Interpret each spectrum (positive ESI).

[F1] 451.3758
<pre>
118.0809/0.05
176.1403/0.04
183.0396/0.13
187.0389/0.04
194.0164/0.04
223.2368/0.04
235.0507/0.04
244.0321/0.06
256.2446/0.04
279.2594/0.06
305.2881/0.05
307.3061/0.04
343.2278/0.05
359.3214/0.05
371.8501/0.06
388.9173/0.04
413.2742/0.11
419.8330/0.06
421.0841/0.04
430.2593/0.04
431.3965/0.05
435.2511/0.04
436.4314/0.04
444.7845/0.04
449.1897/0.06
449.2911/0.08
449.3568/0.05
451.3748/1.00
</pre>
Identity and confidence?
The ion is C26H52NaO4+. This ion alone may not settle the call. tR 11.4 min.

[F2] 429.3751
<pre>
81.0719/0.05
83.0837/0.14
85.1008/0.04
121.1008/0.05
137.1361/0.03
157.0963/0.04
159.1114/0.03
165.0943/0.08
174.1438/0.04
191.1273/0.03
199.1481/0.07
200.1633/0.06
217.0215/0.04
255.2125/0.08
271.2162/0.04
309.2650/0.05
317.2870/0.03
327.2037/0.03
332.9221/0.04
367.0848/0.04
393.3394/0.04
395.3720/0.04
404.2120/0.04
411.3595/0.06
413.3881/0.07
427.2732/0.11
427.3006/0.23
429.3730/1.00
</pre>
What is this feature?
Small ions: 121.1008 C9H13+, 85.1008 C6H13+. tR 11.5 min.

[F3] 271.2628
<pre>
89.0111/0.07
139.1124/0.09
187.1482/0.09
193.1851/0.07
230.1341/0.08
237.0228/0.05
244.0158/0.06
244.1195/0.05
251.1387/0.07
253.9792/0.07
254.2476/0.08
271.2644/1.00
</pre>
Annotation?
Tentative composition C17H35O2+. tR 11.6 min.

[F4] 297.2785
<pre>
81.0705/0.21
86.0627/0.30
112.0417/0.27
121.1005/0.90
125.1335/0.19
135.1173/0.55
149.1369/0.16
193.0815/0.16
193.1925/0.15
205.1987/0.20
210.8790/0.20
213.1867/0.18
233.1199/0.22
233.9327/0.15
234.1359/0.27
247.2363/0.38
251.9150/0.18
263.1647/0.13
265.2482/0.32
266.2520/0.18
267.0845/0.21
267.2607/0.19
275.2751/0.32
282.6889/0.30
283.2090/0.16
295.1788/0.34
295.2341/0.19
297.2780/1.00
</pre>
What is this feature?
Likely formula C19H36O2 ([M+H]+, ion C19H37O2+). Much of the strong signal is not assigned to this ion. tR 11.7 min.

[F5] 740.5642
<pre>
87.0433/0.01 C4H7O2+
125.0083/0.01 C2H5O6+
149.0521/0.01
184.0710/0.01
221.9383/0.01
266.2928/0.01
285.0831/0.01
299.2481/0.01
362.1756/0.01
366.2999/0.01 C22H40NO3+
367.3000/0.01 C26H39O+
426.2730/0.01
440.2690/0.01
440.2954/0.01
528.3508/0.02 C26H51NNaO8+
529.3405/0.01
560.4937/0.01
578.5100/0.06 C34H69NNaO4+ (loss of C6H10O5)
579.5085/0.03
580.5153/0.01
706.9750/0.01
737.3762/0.01
737.5161/0.01
737.5563/0.01
738.4872/0.01
738.5632/0.01
739.0375/0.01
740.5636/1.00 C40H79NNaO9+ (precursor)
</pre>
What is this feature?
Tentative composition C40H79NNaO9+. tR 11.8 min.

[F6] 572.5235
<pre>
81.0296/0.03
87.0381/0.04
135.1188/0.09
164.9227/0.11
200.9011/0.03
205.1960/0.04 C15H25+
252.2677/0.06 C17H34N+
264.2691/0.35 C18H34N+
265.2692/0.11
266.2690/0.06
277.2217/0.03
282.2769/0.17
300.2882/0.11
315.1395/0.03
342.2979/0.06
344.2809/0.06 C19H38NO4+
440.6988/0.04
518.4913/0.08
529.6866/0.04
536.5032/0.15 C34H66NO3+ (loss of 2 H2O)
539.5099/0.06
552.2658/0.04
554.5144/0.40 C34H68NO4+ (loss of H2O)
555.5203/0.09
556.5245/0.06
558.4224/0.04
570.4431/0.05
572.5234/1.00 C34H70NO5+ (precursor)
</pre>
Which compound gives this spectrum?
Tentative composition C34H70NO5+. tR 12.0 min.

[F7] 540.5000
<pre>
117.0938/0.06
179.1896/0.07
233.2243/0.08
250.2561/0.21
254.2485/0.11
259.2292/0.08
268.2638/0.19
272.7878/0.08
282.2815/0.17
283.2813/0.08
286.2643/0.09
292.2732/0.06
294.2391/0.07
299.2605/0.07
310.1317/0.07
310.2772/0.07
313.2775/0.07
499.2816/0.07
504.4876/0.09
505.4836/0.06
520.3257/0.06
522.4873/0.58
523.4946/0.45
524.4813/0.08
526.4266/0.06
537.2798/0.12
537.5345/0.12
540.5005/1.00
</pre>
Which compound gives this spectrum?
Tentative composition C33H66NO4+. tR 12.2 min.

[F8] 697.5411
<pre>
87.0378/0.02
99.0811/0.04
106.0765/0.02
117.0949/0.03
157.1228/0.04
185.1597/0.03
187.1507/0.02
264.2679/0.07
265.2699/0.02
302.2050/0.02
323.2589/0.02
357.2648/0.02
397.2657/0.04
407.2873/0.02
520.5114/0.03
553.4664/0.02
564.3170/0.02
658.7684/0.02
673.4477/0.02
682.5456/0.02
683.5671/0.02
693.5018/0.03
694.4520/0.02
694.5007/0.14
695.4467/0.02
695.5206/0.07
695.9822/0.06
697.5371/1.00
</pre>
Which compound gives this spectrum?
Small ions: 157.1228 C9H17O2+, 99.0811 C6H11O+. tR 12.3 min.

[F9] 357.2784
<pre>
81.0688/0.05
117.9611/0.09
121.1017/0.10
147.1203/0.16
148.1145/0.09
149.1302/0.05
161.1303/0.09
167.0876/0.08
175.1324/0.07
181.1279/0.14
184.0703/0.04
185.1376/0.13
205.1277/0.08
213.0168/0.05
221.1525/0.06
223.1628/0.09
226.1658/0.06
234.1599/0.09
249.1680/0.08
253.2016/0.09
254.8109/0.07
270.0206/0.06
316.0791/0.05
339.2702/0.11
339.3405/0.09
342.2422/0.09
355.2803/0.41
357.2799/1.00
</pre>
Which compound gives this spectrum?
Tentative composition C24H37O2+. tR 12.3 min.

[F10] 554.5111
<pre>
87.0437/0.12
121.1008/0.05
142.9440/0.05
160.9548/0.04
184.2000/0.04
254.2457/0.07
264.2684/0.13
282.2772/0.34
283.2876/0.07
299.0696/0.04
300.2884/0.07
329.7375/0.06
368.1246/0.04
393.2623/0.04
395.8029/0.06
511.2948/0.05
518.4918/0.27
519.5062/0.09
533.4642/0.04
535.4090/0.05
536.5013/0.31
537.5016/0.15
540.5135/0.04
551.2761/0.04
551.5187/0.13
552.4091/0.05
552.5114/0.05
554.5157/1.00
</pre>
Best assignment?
Neutral losses: H2O to 536.5013, 2 H2O to 518.4918. Small ions: 121.1008 C9H13+, 87.0437 C4H7O2+. tR 12.4 min.

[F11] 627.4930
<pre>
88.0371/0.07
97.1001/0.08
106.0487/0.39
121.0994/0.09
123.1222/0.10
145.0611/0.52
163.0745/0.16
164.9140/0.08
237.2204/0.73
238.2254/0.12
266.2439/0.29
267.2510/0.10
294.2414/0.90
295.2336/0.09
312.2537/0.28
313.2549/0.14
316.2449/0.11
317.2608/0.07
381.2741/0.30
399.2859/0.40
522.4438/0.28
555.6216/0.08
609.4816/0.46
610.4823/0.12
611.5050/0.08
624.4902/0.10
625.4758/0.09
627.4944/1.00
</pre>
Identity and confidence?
Neutral losses: H2O to 609.4816. Small ions: 145.0611 C5H9N2O3+. tR 12.4 min.

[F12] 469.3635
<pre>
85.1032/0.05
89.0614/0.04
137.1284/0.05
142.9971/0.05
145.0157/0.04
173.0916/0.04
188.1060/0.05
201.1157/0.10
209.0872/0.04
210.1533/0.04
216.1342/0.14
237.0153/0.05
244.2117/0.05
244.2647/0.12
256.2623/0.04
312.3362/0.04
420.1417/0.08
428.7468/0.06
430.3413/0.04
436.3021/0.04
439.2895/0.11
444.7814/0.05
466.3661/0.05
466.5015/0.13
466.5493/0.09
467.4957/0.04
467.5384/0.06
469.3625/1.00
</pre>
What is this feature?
Small ions: 173.0916 C7H13N2O3+, 142.9971 C5H3O5+. tR 12.6 min.

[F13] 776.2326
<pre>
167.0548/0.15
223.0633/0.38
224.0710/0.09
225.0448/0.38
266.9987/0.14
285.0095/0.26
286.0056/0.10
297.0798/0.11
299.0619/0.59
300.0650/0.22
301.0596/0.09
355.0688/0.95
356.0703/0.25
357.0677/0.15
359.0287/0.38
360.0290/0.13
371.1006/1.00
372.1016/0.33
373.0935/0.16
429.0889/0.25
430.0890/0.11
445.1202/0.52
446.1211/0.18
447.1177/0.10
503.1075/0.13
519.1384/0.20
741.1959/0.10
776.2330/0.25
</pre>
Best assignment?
Neutral losses: H2O + NH3 to 741.1959. tR 12.6 min.

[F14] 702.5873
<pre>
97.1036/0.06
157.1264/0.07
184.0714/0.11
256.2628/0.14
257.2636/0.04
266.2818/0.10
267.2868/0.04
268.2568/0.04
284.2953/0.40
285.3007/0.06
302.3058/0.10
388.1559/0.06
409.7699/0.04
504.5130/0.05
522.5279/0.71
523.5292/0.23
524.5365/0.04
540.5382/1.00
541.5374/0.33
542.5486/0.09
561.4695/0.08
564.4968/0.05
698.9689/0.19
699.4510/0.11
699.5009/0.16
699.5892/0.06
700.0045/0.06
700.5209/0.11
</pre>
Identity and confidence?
The ion is C40H80NO8+. This scan alone may not settle the call. tR 12.6 min.

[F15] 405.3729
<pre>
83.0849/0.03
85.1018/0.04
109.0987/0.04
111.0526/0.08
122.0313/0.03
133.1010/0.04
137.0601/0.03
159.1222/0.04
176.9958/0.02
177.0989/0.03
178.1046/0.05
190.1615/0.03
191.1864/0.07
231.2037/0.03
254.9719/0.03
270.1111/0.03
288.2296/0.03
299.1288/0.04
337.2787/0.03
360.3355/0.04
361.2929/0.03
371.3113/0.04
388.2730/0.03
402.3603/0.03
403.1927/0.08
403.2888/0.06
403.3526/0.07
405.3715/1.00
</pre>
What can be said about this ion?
Small ions: 137.0601 C8H9O2+, 133.1010 C10H13+, 85.1018 C6H13+. tR 12.7 min.

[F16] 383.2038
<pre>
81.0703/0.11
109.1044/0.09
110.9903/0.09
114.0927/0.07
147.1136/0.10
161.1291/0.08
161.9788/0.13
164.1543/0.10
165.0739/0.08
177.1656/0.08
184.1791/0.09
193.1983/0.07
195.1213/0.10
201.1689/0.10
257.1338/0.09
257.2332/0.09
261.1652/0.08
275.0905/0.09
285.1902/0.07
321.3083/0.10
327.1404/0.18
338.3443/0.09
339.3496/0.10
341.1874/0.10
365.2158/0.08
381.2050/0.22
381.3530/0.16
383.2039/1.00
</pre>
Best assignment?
Neutral losses: C4H8 to 327.1404. Small ions: 161.1291 C7H17N2O2+, 81.0703 C6H9+. tR 12.8 min.

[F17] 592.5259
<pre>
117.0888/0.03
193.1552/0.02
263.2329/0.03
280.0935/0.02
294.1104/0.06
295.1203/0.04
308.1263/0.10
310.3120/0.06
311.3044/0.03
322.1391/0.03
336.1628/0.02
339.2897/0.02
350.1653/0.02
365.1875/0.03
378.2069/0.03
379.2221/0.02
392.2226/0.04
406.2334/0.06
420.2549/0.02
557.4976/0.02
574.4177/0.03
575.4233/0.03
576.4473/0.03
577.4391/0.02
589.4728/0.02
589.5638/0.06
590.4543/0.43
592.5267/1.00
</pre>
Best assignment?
Tentative composition C35H71NNaO4+. This ion alone may not settle the call. tR 13.3 min.

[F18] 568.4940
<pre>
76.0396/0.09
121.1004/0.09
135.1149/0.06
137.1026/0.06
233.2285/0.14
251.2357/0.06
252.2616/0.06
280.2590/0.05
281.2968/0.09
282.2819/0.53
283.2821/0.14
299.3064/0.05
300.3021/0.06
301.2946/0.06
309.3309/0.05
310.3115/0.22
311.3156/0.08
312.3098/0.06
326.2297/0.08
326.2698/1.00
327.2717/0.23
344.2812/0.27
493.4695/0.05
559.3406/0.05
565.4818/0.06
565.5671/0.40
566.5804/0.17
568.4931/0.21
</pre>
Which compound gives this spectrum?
The ion is C34H66NO5+. This scan alone may not settle the call. tR 13.5 min.

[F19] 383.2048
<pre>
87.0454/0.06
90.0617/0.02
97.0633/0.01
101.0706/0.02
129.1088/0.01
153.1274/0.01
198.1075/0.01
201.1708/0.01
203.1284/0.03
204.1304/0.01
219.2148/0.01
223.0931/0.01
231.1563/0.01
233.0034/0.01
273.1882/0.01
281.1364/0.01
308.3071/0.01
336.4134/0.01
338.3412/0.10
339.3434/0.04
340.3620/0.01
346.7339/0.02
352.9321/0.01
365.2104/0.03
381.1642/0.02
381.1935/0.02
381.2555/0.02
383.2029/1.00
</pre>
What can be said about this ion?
Small ions: 153.1274 C10H17O+, 101.0706 C4H9N2O+. tR 13.9 min.

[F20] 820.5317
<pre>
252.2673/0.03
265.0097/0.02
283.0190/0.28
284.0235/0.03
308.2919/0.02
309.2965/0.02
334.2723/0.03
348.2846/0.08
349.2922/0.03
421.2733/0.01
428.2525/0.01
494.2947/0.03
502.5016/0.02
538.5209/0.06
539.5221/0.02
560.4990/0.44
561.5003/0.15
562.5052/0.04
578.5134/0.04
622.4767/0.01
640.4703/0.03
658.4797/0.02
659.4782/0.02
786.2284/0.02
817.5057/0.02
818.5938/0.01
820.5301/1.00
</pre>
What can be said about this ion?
The ion is C40H80NNaO12P+. tR 14.7 min.

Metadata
Species: Mus musculus
Acquired on: Bruker impact HD (Q-TOF)
Time: embryonic day 17.5
Material: cecum
Data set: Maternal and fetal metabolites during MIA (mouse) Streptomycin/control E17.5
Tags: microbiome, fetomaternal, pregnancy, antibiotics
